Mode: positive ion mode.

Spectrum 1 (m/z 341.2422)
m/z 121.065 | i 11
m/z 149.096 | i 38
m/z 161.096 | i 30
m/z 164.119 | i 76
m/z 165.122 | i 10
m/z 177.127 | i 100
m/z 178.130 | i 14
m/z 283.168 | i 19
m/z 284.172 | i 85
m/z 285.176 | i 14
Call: Ranked ion formulas (unconfirmed): C18H33N2O4+ (score 0.54, explains 62%). Top candidate: [M+H]+ of C18H32N2O4. If C18H33N2O4+: fragments: 177.127 C12H17O+, 161.096 C11H13O+, 149.096 C10H13O+, 121.065 C8H9O+. It comes off at 4.2 min.

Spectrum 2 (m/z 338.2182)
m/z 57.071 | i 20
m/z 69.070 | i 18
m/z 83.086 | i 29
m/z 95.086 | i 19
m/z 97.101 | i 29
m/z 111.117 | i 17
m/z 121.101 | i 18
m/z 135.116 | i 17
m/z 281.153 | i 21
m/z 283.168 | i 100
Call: Low-mass fragments fit 135.116 C10H15+, 111.117 C8H15+, 97.101 C7H13+, 95.086 C7H11+, 83.086 C6H11+, 69.070 C5H9+, 57.071 C4H9+. It comes off at 4.2 min.

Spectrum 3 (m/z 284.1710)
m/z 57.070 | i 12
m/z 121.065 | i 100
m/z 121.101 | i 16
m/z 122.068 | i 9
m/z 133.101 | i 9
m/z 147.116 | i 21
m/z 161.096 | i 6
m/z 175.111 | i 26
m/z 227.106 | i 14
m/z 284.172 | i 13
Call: Ion formula probably C19H23O2+. The selected precursor is its M+1 isotope peak. Estimated probability 0.78. It comes off at 4.2 min.

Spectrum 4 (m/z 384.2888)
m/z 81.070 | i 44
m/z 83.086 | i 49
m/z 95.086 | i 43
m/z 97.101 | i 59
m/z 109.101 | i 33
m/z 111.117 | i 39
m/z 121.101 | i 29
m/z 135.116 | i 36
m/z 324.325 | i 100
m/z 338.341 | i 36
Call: Low-mass fragments fit 135.116 C10H15+, 111.117 C8H15+, 109.101 C8H13+, 97.101 C7H13+, 95.086 C7H11+, 83.086 C6H11+, 81.070 C6H9+. It comes off at 4.2 min.

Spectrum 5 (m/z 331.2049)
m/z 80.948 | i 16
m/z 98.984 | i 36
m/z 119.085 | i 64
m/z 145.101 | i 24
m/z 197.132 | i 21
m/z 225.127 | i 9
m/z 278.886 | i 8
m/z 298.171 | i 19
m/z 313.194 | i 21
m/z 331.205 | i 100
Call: C24H27O+; most likely C24H26O as [M+H]+. No structure assigned. Estimated probability 0.74. It comes off at 4.2 min.
Peak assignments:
119.085: C9H11+
145.101: C11H13+
197.132: C15H17+
225.127: C16H17O+
298.171: C23H22+•
313.194: C24H25+
331.205: precursor
Structure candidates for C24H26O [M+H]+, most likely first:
2,6-bis[(3,4-dimethylphenyl)methylidene]cyclohexan-1-one, Cc1ccc(C=C2CCCC(=Cc3ccc(C)c(C)c3)C2=O)cc1C 0.19
2,6-bis[(2,4-dimethylphenyl)methylidene]cyclohexan-1-one, Cc1ccc(C=C2CCCC(=Cc3ccc(C)cc3C)C2=O)c(C)c1 0.05
Cc1cc(C)cc(C=C2CCCC(=Cc3cc(C)cc(C)c3)C2=O)c1 (in silico) 0.04
something else 0.72

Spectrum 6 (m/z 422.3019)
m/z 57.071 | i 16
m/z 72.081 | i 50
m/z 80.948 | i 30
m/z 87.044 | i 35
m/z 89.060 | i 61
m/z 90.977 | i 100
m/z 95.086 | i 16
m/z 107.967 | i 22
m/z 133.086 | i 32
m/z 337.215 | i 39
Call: Ion formula probably C23H45KNO3+. This ion alone may not settle the call. Estimated probability 0.84. It comes off at 4.3 min.
Peak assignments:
57.071: C4H9+
72.081: C4H10N+
87.044: C4H7O2+
95.086: C7H11+
337.215: C18H34KO3+

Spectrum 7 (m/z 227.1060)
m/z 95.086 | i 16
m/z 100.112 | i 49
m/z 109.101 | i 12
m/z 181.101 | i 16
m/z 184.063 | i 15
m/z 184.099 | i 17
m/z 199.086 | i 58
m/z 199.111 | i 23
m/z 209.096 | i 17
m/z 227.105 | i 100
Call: Ion formula probably C15H15O2+. The call may need more than this one scan. It comes off at 4.3 min.

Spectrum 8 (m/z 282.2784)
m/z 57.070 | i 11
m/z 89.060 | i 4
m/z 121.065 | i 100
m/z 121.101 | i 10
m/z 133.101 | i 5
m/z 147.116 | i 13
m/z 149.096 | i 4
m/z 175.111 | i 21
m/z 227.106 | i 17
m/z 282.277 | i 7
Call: Ranked ion formulas (unconfirmed): C18H36NO+ (score 0.53, explains 67%). If C18H36NO+: fragment formulas: 147.116 C11H15+, 133.101 C10H13+, 57.070 C4H9+. It comes off at 4.3 min.

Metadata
Source: Mus musculus
MS platform: Q Exactive Plus
Strain: Neuro-2a
Material: cells
Treatment: acetamiprid
Data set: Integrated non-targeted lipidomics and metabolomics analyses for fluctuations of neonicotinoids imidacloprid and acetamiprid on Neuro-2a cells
